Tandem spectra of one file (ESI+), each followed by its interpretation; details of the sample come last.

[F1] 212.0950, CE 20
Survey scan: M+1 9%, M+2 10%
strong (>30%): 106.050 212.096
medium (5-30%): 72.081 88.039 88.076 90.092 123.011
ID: Tentatively C[N+](C)(CCO)CCCS(=O)(=O)[O-] (C7H17NO4S, [M+H]+). (p = 0.65). RT 10.6 min.
Structure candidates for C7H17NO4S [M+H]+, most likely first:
C[N+](C)(CCO)CCCS(=O)(=O)[O-], p=65%
other, p=35%
Peak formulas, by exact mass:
212.096 C7H18NO4S+ (precursor)
123.011 C3H7O3S+ (C4H11NO lost)
106.050 C3H8NO3+
90.092 C4H12NO+
88.076 C4H10NO+
88.039 C3H6NO2+
72.081 C4H10N+

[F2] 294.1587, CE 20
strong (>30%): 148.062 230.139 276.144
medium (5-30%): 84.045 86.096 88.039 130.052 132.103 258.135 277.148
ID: Tentative composition C12H24NO7+. (p = 0.69). RT 10.6 min.
Peak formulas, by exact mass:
276.144 C12H22NO6+ (H2O lost)
258.135 C12H20NO5+ (2 H2O lost)
230.139 C11H20NO4+ (CH2O2 + H2O lost)
148.062 C5H10NO4+
132.103 C6H14NO2+
130.052 C5H8NO3+
88.039 C3H6NO2+
86.096 C5H12N+
84.045 C4H6NO+

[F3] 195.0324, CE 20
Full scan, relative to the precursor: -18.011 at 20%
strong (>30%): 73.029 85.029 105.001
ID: Ion C6H11O5S+, likely [M+H]+ of C6H10O5S; structure open. (p = 0.95). RT 10.7 min.
Structure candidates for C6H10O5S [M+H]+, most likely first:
3-(2-carboxyethylsulfinyl)propanoic acid, O=C(O)CCS(=O)CCC(=O)O, p=41%
other, p=59%
Peak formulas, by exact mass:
105.001 C3H5O2S+ (C3H6O3 lost)
85.029 C4H5O2+
73.029 C3H5O2+

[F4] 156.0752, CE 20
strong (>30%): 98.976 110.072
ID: [M+H]+ of C6H9N3O2: histidine, NC(Cc1c[nH]cn1)C(=O)O, or an isomer much like it. (p = 0.94). RT 11.4 min.
Structure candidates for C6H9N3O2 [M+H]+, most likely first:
histidine, NC(Cc1c[nH]cn1)C(=O)O, p=47%
other, p=53%
Peak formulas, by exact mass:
110.072 C5H8N3+ (CH2O2 lost)

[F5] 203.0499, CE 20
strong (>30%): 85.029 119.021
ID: Ion C7H11N2O3S+, likely [M+H]+ of C7H10N2O3S; structure open. Much of the strong signal is not assigned to this ion. RT 11.4 min.

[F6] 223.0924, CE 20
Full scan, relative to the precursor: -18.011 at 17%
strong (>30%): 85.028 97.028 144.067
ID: Ion C7H15N2O6+, likely [M+H]+ of C7H14N2O6; structure open. Class: Organooxygen compounds. (p = 0.98). RT 10.5 min.
Structure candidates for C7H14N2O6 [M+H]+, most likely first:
NC(=O)NC1OC(CO)C(O)C(O)C1O, p=38%
other, p=62%
Peak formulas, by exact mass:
144.067 C6H10NO3+ (CH5NO3 lost)
97.028 C5H5O2+
85.028 C4H5O2+

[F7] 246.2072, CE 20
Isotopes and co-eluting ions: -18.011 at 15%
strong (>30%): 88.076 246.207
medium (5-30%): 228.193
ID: Ion formula C13H28NO3+; adduct and structure open. (p = 0.95). RT 14.1 min.
Structure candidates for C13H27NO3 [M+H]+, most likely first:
N,N-bis(2-hydroxyethyl)nonanamide, CCCCCCCCC(=O)N(CCO)CCO, p=12%
other, p=88%
Peak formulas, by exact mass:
246.207 C13H28NO3+ (precursor)
88.076 C4H10NO+

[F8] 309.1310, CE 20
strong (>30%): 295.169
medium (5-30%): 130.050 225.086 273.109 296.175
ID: Ion formula C11H21N2O8+; adduct and structure open. This scan alone may not settle the call. Much of the strong signal is not assigned to this ion. RT 12.7 min.

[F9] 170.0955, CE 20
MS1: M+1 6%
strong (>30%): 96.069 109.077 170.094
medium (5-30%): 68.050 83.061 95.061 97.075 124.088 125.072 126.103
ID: Ion C7H12N3O2+, likely [M+H]+ of C7H11N3O2; structure open. Class: Carboxylic acids and derivatives. (p = 0.90). RT 13.0 min.
Structure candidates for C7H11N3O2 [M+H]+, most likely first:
1-Methyl-L-histidine, Cn1cnc(CC(N)C(=O)O)c1, p=30%
3-methylhistidine, Cn1cncc1CC(N)C(=O)O, p=12%
other, p=58%
Peak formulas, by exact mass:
170.094 C7H12N3O2+ (precursor)
126.103 C6H12N3+ (CO2 lost)
125.072 C6H9N2O+ (CH3NO lost)
124.088 C6H10N3+ (CH2O2 lost)
109.077 C6H9N2+ (CH3NO2 lost)
97.075 C5H9N2+ (C2H3NO2 lost)
95.061 C5H7N2+ (C2H5NO2 lost)
83.061 C4H7N2+ (C3H5NO2 lost)
68.050 C4H6N+

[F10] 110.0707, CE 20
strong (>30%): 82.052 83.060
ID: Ion C5H8N3+, likely [M+H]+ of C5H7N3; structure open. This scan alone may not settle the call. (p = 0.91). RT 13.0 min.
Peak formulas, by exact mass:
83.060 C4H7N2+ (HCN lost)

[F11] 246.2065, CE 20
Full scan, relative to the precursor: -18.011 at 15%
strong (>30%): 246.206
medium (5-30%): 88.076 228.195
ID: Ion formula C13H28NO3+; adduct and structure open. (p = 0.95). RT 14.2 min.
Structure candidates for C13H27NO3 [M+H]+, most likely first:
N,N-bis(2-hydroxyethyl)nonanamide, CCCCCCCCC(=O)N(CCO)CCO, p=12%
other, p=88%
Peak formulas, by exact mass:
246.206 C13H28NO3+ (precursor)
228.195 C13H26NO2+ (H2O lost)
88.076 C4H10NO+

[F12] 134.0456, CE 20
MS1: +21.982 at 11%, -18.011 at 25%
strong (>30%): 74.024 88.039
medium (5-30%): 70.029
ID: Aspartic acid, NC(CC(=O)O)C(=O)O; C4H7NO4, [M+H]+. No standard was run. (p = 0.93). RT 10.8 min.
Structure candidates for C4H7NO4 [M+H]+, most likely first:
Aspartic acid, NC(CC(=O)O)C(=O)O, p=93%
other, p=7%
Peak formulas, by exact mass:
88.039 C3H6NO2+ (CH2O2 lost)
74.024 C2H4NO2+ (C2H4O2 lost)
70.029 C3H4NO+ (CH2O2 + H2O lost)

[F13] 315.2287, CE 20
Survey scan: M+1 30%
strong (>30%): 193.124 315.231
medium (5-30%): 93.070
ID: Ion C21H31O2+, likely [M+H]+ of C21H30O2; structure open. Class: Prenol lipids. This scan alone may not settle the call. (p = 0.92). RT 12.9 min.
Structure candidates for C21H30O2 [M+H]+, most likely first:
delta9-Tetrahydrocannabinol, CCCCCc1cc(O)c2c(c1)OC(C)(C)C1CCC(C)=CC21, p=30%
Cannabidiol, C=C(C)C1CCC(C)=CC1c1c(O)cc(CCCCC)cc1O, p=20%
Abnormal cannabidiol, C=C(C)C1CCC(C)=CC1c1c(O)cc(O)cc1CCCCC, p=6%
CCCCCc1cc(O)c2c(c1)OC1(C)CC=C(C(C)C)C2C1, p=4%
CCCCCc1cc(O)cc2c1C1C=C(C)CCC1C(C)(C)O2, p=3%
other, p=37%
Peak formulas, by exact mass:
315.231 C21H31O2+ (precursor)
193.124 C12H17O2+
93.070 C7H9+

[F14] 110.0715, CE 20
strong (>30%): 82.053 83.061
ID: Ion C5H8N3+, likely [M+H]+ of C5H7N3; structure open. This scan alone may not settle the call. (p = 0.91). RT 12.2 min.
Peak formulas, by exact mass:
83.061 C4H7N2+ (HCN lost)

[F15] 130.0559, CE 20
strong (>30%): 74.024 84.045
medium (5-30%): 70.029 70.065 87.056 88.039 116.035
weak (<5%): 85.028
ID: By mass alone: 70.065 C4H8N+. RT 10.6 min.

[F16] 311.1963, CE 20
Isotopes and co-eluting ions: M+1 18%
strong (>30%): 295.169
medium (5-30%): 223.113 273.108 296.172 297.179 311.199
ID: Candidate ion formulas, none certain: C16H27N2O4+ 0.60. The first would be C16H26N2O4 as [M+H]+. Assuming C16H27N2O4+: main product ions: 297.179 C15H25N2O4+, 295.169 C15H23N2O4+. RT 12.9 min.

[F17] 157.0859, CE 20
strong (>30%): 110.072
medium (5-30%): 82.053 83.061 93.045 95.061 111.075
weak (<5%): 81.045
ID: Candidate ion formulas, none certain: C8H13O3+ 0.11. RT 13.3 min.

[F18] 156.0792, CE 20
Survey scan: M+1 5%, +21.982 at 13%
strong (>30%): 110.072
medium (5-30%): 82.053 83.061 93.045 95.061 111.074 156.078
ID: [M+H]+ of C6H9N3O2; a weak lead is histidine, NC(Cc1c[nH]cn1)C(=O)O or something close to it. Class: Carboxylic acids and derivatives. (p = 0.60). RT 12.6 min.
Structure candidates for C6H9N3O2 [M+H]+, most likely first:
histidine, NC(Cc1c[nH]cn1)C(=O)O, p=30%
3-Imidazolyl-alanine, NC(Cc1ncc[nH]1)C(=O)O, p=4%
other, p=66%
Peak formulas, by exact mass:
156.078 C6H10N3O2+ (precursor)
110.072 C5H8N3+ (CH2O2 lost)
95.061 C5H7N2+ (CH3NO2 lost)
93.045 C5H5N2+ (CH5NO2 lost)
83.061 C4H7N2+ (C2H3NO2 lost)

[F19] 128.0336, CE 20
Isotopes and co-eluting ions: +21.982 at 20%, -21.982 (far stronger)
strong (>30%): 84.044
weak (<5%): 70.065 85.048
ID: Tentative composition C3H7NNaO3+. Another ion of the same compound would help confirm this. RT 10.6 min.

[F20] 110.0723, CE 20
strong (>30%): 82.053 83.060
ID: Tentative composition C5H8N3+. Possibly formed in the source. (p = 0.69). RT 13.0 min.
Peak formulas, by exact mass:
83.060 C4H7N2+ (HCN lost)

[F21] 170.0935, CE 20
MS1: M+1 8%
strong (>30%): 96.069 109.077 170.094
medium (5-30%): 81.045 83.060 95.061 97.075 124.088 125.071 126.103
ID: Tentatively 3-methylhistidine, Cn1cncc1CC(N)C(=O)O (C7H11N3O2, [M+H]+). (p = 0.58). RT 13.0 min.
Structure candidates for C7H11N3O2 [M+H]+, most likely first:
3-methylhistidine, Cn1cncc1CC(N)C(=O)O, p=58%
1-Methyl-L-histidine, Cn1cnc(CC(N)C(=O)O)c1, p=19%
other, p=23%
Peak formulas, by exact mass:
170.094 C7H12N3O2+ (precursor)
126.103 C6H12N3+ (CO2 lost)
125.071 C6H9N2O+ (CH3NO lost)
124.088 C6H10N3+ (CH2O2 lost)
109.077 C6H9N2+ (CH3NO2 lost)
97.075 C5H9N2+ (C2H3NO2 lost)
95.061 C5H7N2+ (C2H5NO2 lost)
83.060 C4H7N2+ (C3H5NO2 lost)
81.045 C4H5N2+ (C3H7NO2 lost)

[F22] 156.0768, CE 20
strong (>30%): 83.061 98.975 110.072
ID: [M+H]+ of C6H9N3O2: histidine, NC(Cc1c[nH]cn1)C(=O)O, or an isomer much like it. Class: Carboxylic acids and derivatives. (p = 0.95). RT 11.3 min.
Structure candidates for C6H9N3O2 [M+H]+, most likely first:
histidine, NC(Cc1c[nH]cn1)C(=O)O, p=48%
other, p=52%
Peak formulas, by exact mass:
110.072 C5H8N3+ (CH2O2 lost)
83.061 C4H7N2+ (C2H3NO2 lost)

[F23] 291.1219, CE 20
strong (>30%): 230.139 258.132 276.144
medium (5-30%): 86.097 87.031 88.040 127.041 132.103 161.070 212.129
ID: By mass alone: 88.040 C3H6NO2+, 86.097 C5H12N+. RT 10.7 min.

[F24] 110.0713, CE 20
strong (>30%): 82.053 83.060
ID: Ion C5H8N3+, likely [M+H]+ of C5H7N3; structure open. This scan alone may not settle the call. (p = 0.92). RT 12.7 min.
Peak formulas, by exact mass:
83.060 C4H7N2+ (HCN lost)

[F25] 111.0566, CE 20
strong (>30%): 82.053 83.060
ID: [M+H]+ of C5H6N2O, probably Imidazole-4-acetaldehyde, O=CCc1c[nH]cn1. Class: Azoles. (p = 0.74). RT 12.3 min.
Structure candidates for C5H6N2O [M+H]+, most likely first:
Imidazole-4-acetaldehyde, O=CCc1c[nH]cn1, p=74%
other, p=26%
Peak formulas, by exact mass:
83.060 C4H7N2+ (CO lost)

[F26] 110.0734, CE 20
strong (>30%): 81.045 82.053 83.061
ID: Ion C5H8N3+, likely [M+H]+ of C5H7N3; structure open. (p = 0.85). RT 13.0 min.
Peak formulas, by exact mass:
83.061 C4H7N2+ (HCN lost)
81.045 C4H5N2+ (CH3N lost)

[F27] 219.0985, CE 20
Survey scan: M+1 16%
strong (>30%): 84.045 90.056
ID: Tentatively CC(NC(=O)CCC(N)C(=O)O)C(=O)O (C8H14N2O5, [M+H]+). Class: Carboxylic acids and derivatives. This scan alone may not settle the call. (p = 0.62). RT 10.4 min.
Structure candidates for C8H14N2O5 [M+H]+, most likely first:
CC(NC(=O)CCC(N)C(=O)O)C(=O)O, p=62%
other, p=38%
Peak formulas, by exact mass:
90.056 C3H8NO2+
84.045 C4H6NO+

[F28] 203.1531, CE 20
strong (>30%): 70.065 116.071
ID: Ion formula C8H19N4O2+; adduct and structure open. Class: Carboxylic acids and derivatives. This scan alone may not settle the call. (p = 0.98). RT 14.2 min.
Structure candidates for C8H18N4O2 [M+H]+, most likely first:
Arginine ethyl ester, CCOC(=O)C(N)CCCNC(=N)N, p=13%
Symmetric dimethylarginine, CN=C(NC)NCCCC(N)C(=O)O, p=9%
N,N-dimethylarginine, [H]N=C(NCCCC(N)C(=O)O)N(C)C, p=7%
other, p=71%
Peak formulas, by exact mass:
116.071 C5H10NO2+ (C3H9N3 lost)
70.065 C4H8N+

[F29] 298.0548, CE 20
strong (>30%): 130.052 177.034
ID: [M+H]+ of C8H15N3O5S2; probably Cystinylglycine, NC(CSSCC(N)C(=O)NCC(=O)O)C(=O)O or a near isomer. Class: Carboxylic acids and derivatives. This scan alone may not settle the call. (p = 0.75). RT 12.2 min.
Structure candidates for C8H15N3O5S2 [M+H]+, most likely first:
Cystinylglycine, NC(CSSCC(N)C(=O)NCC(=O)O)C(=O)O, p=75%
NCC(=O)NC(CSSCC(N)C(=O)O)C(=O)O, p=8%
other, p=17%
Peak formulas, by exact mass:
177.034 C5H9N2O3S+
130.052 C5H8NO3+

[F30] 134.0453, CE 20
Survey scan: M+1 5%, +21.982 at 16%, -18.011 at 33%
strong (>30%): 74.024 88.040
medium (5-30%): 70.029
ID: Aspartic acid, NC(CC(=O)O)C(=O)O; C4H7NO4, [M+H]+. No standard was run. Class: Carboxylic acids and derivatives. (p = 0.93). RT 10.8 min.
Structure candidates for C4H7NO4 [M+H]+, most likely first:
Aspartic acid, NC(CC(=O)O)C(=O)O, p=93%
other, p=7%
Peak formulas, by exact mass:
88.040 C3H6NO2+ (CH2O2 lost)
74.024 C2H4NO2+ (C2H4O2 lost)
70.029 C3H4NO+ (CH2O2 + H2O lost)

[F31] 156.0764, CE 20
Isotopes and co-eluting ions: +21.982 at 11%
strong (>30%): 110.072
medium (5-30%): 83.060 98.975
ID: [M+H]+ of C6H9N3O2: histidine, NC(Cc1c[nH]cn1)C(=O)O, or an isomer much like it. Class: Carboxylic acids and derivatives. (p = 0.95). RT 11.4 min.
Structure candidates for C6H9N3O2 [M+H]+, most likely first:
histidine, NC(Cc1c[nH]cn1)C(=O)O, p=48%
other, p=52%
Peak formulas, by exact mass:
110.072 C5H8N3+ (CH2O2 lost)
83.060 C4H7N2+ (C2H3NO2 lost)

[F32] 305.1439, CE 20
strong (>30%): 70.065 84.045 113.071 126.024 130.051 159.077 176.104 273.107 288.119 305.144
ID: [M+H]+ of C11H20N4O6, probably gamma-glutamylcitrulline, NC(=O)NCCCC(NC(=O)CCC(N)C(=O)O)C(=O)O. Class: Carboxylic acids and derivatives. (p = 0.75). RT 10.7 min.
Structure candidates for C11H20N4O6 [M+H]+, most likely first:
gamma-glutamylcitrulline, NC(=O)NCCCC(NC(=O)CCC(N)C(=O)O)C(=O)O, p=75%
other, p=25%
Peak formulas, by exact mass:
305.144 C11H21N4O6+ (precursor)
288.119 C11H18N3O6+ (NH3 lost)
176.104 C6H14N3O3+
159.077 C6H11N2O3+
130.051 C5H8NO3+
113.071 C5H9N2O+
84.045 C4H6NO+
70.065 C4H8N+

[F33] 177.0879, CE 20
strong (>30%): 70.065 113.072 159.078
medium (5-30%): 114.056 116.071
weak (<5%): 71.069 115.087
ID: Tentatively 2-amino-5-(carboxyamino)pentanoic acid, NC(CCCNC(=O)O)C(=O)O (C6H12N2O4, [M+H]+). Class: Carboxylic acids and derivatives. (p = 0.63) The spectrum may be mixed. RT 10.7 min.
Structure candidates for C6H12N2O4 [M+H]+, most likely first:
2-amino-5-(carboxyamino)pentanoic acid, NC(CCCNC(=O)O)C(=O)O, p=63%
[3-(carboxyamino)-2-methylpropyl]carbamic acid, CC(CNC(=O)O)CNC(=O)O, p=3%
other, p=34%
Peak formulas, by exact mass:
159.078 C6H11N2O3+ (H2O lost)
116.071 C5H10NO2+ (CH3NO2 lost)
115.087 C5H11N2O+ (CH2O3 lost)
114.056 C5H8NO2+ (CH5NO2 lost)
113.072 C5H9N2O+ (CH2O2 + H2O lost)
70.065 C4H8N+

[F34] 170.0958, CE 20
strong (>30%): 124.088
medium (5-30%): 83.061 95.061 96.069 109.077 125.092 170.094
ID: No annotation. RT 11.4 min.

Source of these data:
Species: Homo sapiens
Instrument: Bruker Impact II QqTOF
Preparation in this study: Serum extracted with methanol and methyl tert-butyl ether, polar phase reconstituted in acetonitrile/water; HILIC (SeQuant ZIC-pHILIC) LC-MS/MS on Bruker Impact II QqTOF, data-dependent acquisition, positive mode.
Clinical group: compensated NAFLD-related cirrhosis
Method: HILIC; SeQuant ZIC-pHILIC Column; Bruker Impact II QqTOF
Material: serum
Sample: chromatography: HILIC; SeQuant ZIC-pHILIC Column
Dataset: Cirrhosis-related metabolomics study
